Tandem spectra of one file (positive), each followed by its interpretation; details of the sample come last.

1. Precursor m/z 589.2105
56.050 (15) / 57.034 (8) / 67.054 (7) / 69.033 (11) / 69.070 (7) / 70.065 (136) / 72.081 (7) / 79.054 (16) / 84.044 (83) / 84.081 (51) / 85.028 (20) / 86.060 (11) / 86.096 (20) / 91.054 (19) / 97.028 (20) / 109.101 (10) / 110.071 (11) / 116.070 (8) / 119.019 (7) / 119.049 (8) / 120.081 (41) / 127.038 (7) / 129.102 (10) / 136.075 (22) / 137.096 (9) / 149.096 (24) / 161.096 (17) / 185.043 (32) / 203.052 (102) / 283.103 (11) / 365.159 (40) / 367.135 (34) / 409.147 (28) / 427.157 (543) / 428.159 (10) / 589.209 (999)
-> Neutral losses: C6H10O5 to 427.157. Low-mass fragments fit 120.081 C8H10N+, 84.081 C5H10N+, 84.044 C4H6NO+, 70.065 C4H8N+. Possible markers: 84.044 (glutamate or glutamine fragment), 70.065 (proline immonium). Energy setting: 27.5.

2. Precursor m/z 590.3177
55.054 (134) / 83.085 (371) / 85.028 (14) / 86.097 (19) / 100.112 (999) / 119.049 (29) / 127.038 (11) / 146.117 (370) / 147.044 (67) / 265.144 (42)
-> Candidate ion formulas, none certain: C28H48NO12+ 0.87. Assuming C28H48NO12+: fragment formulas: 265.144 C15H21O4+, 147.044 C9H7O2+, 83.085 C6H11+, 55.054 C4H7+. Energy setting: 27.5.

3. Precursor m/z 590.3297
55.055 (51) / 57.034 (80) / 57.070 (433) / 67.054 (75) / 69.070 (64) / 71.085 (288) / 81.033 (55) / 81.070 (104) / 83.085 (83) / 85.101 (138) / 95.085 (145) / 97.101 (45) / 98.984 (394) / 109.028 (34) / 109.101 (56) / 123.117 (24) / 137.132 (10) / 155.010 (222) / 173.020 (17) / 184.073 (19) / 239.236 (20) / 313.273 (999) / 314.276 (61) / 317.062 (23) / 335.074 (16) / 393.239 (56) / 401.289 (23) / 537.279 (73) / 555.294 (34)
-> Candidate ion formulas, none certain: C25H53NO12P+ 0.75; C30H49NNaO9+ 0.24. The first would be C25H52NO12P as [M+H]+. Assuming C25H53NO12P+: peaks explained: 393.239 C19H38O6P+, 313.273 C19H37O3+, 155.010 C3H8O5P+, 109.101 C8H13+, 98.984 H4O4P+, 97.101 C7H13+, 95.085 C7H11+, 85.101 C6H13+, 83.085 C6H11+, 81.070 C6H9+, 81.033 C5H5O+, 71.085 C5H11+, 69.070 C5H9+, 67.054 C5H7+, 57.070 C4H9+, 57.034 C3H5O+, 55.055 C4H7+. Energy setting: 27.5.

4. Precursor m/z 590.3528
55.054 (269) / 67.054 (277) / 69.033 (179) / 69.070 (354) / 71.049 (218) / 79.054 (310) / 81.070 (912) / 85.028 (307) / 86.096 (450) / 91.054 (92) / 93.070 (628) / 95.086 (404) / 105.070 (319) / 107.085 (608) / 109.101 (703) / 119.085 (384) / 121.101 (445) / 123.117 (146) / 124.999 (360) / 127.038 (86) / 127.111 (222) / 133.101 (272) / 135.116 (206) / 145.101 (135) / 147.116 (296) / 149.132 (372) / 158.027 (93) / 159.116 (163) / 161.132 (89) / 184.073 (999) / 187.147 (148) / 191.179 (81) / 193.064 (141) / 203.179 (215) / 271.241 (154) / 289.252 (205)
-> Low-mass fragments fit 161.132 C12H17+, 159.116 C12H15+, 149.132 C11H17+, 147.116 C11H15+, 145.101 C11H13+, 135.116 C10H15+, 133.101 C10H13+, 127.111 C8H15O+, 123.117 C9H15+, 121.101 C9H13+, 119.085 C9H11+, 109.101 C8H13+, 107.085 C8H11+, 105.070 C8H9+, 95.086 C7H11+, 93.070 C7H9+, 91.054 C7H7+, 86.096 C5H12N+, 85.028 C4H5O2+, 81.070 C6H9+, 79.054 C6H7+, 71.049 C4H7O+, 69.070 C5H9+, 69.033 C4H5O+, 67.054 C5H7+, 55.054 C4H7+. Energy setting: 27.5.

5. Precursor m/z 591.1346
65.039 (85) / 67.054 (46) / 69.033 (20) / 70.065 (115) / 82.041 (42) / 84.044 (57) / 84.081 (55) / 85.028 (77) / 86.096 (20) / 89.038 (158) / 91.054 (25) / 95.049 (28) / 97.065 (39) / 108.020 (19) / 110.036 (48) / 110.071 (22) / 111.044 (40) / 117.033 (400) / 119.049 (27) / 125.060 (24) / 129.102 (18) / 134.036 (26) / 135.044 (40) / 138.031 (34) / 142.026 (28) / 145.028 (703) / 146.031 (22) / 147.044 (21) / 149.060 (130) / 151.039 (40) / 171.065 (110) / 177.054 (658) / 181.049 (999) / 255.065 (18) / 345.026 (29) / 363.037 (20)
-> Low-mass fragments fit 89.038 C7H5+, 85.028 C4H5O2+, 84.081 C5H10N+, 84.044 C4H6NO+, 70.065 C4H8N+, 65.039 C5H5+. Energy setting: 27.5.

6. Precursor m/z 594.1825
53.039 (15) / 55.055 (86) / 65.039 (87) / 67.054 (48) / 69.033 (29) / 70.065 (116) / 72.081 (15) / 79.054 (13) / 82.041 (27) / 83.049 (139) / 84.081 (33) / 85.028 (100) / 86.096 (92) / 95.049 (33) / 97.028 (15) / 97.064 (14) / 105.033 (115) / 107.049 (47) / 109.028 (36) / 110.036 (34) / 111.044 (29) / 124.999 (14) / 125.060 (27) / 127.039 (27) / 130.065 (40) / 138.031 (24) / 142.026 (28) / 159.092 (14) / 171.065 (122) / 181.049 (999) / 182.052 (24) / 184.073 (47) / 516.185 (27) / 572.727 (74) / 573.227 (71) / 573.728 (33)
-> Tentative composition C27H32NO14+. Energy setting: 27.5.
Peak assignments: 55.055 C4H7+; 65.039 C5H5+; 67.054 C5H7+; 70.065 C4H8N+; 83.049 C5H7O+; 85.028 C4H5O2+; 86.096 C5H12N+; 105.033 C7H5O+; 107.049 C7H7O+; 130.065 C9H8N+; 171.065 C8H11O4+; 181.049 C9H9O4+

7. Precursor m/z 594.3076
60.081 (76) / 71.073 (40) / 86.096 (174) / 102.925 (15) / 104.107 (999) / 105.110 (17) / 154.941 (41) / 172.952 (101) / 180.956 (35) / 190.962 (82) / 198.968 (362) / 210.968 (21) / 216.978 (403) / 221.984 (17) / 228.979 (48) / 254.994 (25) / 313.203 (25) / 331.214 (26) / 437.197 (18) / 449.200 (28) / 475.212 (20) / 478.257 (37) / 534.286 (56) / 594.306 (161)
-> Low-mass fragments fit 104.107 C5H14NO+, 86.096 C5H12N+, 60.081 C3H10N+. Possible markers: 104.107 (choline). Candidate ion formulas, none certain: C29H49NNaO8S+ 0.22. Energy setting: 27.5.

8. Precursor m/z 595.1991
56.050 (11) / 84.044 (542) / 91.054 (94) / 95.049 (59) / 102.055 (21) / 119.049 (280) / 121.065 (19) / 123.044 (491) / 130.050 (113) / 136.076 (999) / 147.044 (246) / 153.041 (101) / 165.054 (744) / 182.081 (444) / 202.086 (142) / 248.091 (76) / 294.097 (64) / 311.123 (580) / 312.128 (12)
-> Low-mass fragments fit 136.076 C8H10NO+, 130.050 C5H8NO3+, 123.044 C7H7O2+, 95.049 C6H7O+, 91.054 C7H7+, 84.044 C4H6NO+. Possible markers: 136.076 (tyrosine immonium), 84.044 (glutamate or glutamine fragment). Candidate ion formulas, none certain: C23H35N2O16+ 0.44. Energy setting: 27.5.

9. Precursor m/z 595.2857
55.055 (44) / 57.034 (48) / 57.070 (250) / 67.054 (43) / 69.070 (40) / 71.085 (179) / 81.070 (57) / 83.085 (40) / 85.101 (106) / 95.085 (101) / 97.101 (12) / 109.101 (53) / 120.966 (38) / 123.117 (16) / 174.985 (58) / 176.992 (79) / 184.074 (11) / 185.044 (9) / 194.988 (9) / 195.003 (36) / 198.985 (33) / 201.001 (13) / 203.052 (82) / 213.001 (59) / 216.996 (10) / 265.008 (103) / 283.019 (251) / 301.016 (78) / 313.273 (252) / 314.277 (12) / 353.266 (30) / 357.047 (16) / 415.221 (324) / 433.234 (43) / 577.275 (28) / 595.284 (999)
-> Neutral losses: C6H10O5 to 433.234, C6H12O6 to 415.221. Candidate ion formulas, none certain: C25H49NaO12P+ 0.77. The first would be C25H49O12P as [M+Na]+. Assuming C25H49NaO12P+: main product ions: 577.275 C25H47NaO11P+, 433.234 C21H38O7P+, 415.221 C19H37NaO6P+, 353.266 C19H38NaO4+, 313.273 C19H37O3+, 283.019 C6H13NaO9P+, 265.008 C6H11NaO8P+, 203.052 C6H12NaO6+, 201.001 C5H6NaO7+, 195.003 C3H9NaO6P+, 176.992 C3H7NaO5P+, 174.985 C3H4NaO7+, 123.117 C9H15+, 109.101 C8H13+, 95.085 C7H11+, 85.101 C6H13+, 83.085 C6H11+, 81.070 C6H9+, 71.085 C5H11+, 69.070 C5H9+, 67.054 C5H7+, 57.070 C4H9+, 57.034 C3H5O+, 55.055 C4H7+. Energy setting: 27.5.

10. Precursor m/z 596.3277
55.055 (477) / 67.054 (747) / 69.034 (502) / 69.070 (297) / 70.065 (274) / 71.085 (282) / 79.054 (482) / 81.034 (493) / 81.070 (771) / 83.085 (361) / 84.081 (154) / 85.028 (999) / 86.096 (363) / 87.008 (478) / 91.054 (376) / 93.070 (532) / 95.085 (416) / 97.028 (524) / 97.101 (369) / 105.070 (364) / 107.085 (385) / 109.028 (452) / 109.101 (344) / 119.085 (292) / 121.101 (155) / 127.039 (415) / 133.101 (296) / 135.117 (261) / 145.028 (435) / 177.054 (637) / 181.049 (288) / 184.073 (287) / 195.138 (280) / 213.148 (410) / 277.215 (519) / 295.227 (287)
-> Tentative composition C27H50NO13+. Energy setting: 27.5.
Peak assignments: 55.055 C4H7+; 67.054 C5H7+; 69.034 C4H5O+; 69.070 C5H9+; 71.085 C5H11+; 79.054 C6H7+; 81.034 C5H5O+; 81.070 C6H9+; 83.085 C6H11+; 85.028 C4H5O2+; 87.008 C3H3O3+; 91.054 C7H7+; 93.070 C7H9+; 95.085 C7H11+; 97.028 C5H5O2+; 97.101 C7H13+; 105.070 C8H9+; 107.085 C8H11+; 109.028 C6H5O2+; 109.101 C8H13+; 119.085 C9H11+; 121.101 C9H13+; 127.039 C6H7O3+; 133.101 C10H13+; 135.117 C10H15+; 145.028 C9H5O2+; 177.054 C10H9O3+; 181.049 C9H9O4+; 184.073 C9H12O4+•; 195.138 C12H19O2+; 213.148 C12H21O3+; 277.215 C18H29O2+; 295.227 C18H31O3+

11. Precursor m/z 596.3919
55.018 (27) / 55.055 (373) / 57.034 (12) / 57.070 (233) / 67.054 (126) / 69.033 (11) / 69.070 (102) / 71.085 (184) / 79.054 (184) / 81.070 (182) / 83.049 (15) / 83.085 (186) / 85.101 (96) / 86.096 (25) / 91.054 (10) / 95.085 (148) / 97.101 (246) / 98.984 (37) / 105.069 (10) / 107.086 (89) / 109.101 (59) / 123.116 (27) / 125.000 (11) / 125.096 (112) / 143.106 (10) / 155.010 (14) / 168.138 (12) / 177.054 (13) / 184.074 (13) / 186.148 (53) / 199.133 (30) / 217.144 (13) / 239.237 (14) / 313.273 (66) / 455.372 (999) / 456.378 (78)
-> Neutral losses: C2H8NO4P to 455.372. Candidate ion formulas, none certain: C29H59NO9P+ 0.59; C31H54N3O8+ 0.10. The first would be C29H58NO9P as [M+H]+. Assuming C29H59NO9P+: fragment formulas: 455.372 C27H51O5+, 313.273 C19H37O3+, 186.148 C10H20NO2+, 125.096 C8H13O+, 109.101 C8H13+, 107.086 C8H11+, 97.101 C7H13+, 95.085 C7H11+, 85.101 C6H13+, 83.085 C6H11+, 81.070 C6H9+, 79.054 C6H7+, 71.085 C5H11+, 69.070 C5H9+, 67.054 C5H7+, 57.070 C4H9+, 55.055 C4H7+. Energy setting: 27.5.

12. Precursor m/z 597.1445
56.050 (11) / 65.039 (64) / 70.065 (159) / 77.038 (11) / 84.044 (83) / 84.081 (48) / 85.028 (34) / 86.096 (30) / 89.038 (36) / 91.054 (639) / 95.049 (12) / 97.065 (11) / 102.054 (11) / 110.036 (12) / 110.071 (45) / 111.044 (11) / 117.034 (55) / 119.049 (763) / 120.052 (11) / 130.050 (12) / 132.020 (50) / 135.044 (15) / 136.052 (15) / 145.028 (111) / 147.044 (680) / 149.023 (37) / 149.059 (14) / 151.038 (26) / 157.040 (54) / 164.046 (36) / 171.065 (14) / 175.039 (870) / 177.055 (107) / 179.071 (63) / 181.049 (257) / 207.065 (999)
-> Low-mass fragments fit 91.054 C7H7+, 84.044 C4H6NO+, 70.065 C4H8N+, 65.039 C5H5+. Possible markers: 91.054 (benzyl or tropylium), 70.065 (proline immonium). Energy setting: 27.5.

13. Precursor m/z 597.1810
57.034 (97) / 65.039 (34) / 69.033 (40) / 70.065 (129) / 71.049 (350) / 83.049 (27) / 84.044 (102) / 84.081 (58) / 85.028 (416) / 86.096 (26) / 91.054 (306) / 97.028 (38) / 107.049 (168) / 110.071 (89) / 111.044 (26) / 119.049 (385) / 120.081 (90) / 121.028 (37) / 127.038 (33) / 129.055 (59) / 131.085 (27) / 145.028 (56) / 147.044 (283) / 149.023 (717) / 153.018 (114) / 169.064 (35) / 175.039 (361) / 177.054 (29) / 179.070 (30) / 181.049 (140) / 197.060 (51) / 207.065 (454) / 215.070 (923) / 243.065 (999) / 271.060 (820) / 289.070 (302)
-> Low-mass fragments fit 129.055 C6H9O3+, 120.081 C8H10N+, 110.071 C5H8N3+, 107.049 C7H7O+, 91.054 C7H7+, 85.028 C4H5O2+, 84.081 C5H10N+, 84.044 C4H6NO+, 71.049 C4H7O+, 70.065 C4H8N+, 57.034 C3H5O+. Possible markers: 91.054 (benzyl or tropylium). Energy setting: 27.5.

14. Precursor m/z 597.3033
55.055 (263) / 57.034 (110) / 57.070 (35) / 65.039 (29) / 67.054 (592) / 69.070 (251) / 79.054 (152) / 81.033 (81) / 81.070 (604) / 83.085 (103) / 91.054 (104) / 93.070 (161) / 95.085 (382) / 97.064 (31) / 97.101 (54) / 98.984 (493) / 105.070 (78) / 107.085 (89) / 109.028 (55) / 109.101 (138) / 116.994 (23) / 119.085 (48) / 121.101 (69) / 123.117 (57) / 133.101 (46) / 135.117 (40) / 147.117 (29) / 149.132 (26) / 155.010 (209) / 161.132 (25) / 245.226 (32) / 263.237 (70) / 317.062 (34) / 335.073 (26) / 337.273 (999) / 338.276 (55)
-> A weak lead: LPI 18:2, C27H49O12P, [M+H]+. Energy setting: 27.5.
Peak assignments: 55.055 C4H7+; 57.034 C3H5O+; 67.054 C5H7+; 69.070 C5H9+; 79.054 C6H7+; 81.033 C5H5O+; 81.070 C6H9+; 83.085 C6H11+; 91.054 C7H7+; 93.070 C7H9+; 95.085 C7H11+; 97.101 C7H13+; 98.984 H4O4P+; 105.070 C8H9+; 107.085 C8H11+; 109.028 C6H5O2+; 109.101 C8H13+; 119.085 C9H11+; 121.101 C9H13+; 123.117 C9H15+; 133.101 C10H13+; 135.117 C10H15+; 155.010 C3H8O5P+; 263.237 C18H31O+; 337.273 C21H37O3+

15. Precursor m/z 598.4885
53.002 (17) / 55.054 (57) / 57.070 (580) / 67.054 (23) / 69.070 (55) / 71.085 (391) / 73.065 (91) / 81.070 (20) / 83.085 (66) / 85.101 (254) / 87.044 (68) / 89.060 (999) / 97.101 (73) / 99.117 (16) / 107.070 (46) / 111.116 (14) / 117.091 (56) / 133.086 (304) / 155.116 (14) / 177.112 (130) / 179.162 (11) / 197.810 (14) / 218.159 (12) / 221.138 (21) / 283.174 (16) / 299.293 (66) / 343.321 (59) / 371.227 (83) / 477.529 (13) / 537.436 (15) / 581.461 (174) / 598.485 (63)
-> Tentatively CCCCCCCCCCCCCCCOCCOCCOCCOCCOCCOCCOCCOCCO or a related isomer (C31H64O9, [M+NH4]+). Energy setting: 27.5.
Candidates for C31H64O9 [M+NH4]+, with the chance of each: CCCCCCCCCCCCCCCOCCOCCOCCOCCOCCOCCOCCOCCO, p=0.64; not listed, p=0.36
Peak assignments: 55.054 C4H7+; 57.070 C4H9+; 69.070 C5H9+; 71.085 C5H11+; 73.065 C4H9O+; 83.085 C6H11+; 85.101 C6H13+; 87.044 C4H7O2+; 97.101 C7H13+; 107.070 C4H11O3+; 117.091 C6H13O2+; 299.293 C19H39O2+; 371.227 C16H35O9+; 581.461 C31H65O9+ loss of NH3; 598.485 C31H68NO9+ (precursor)

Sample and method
Source given for the study: Glycine max
Instrument: Q Exactive
Data set: Reference metabolome of Glycine max, several tissues, redundant spectra removed
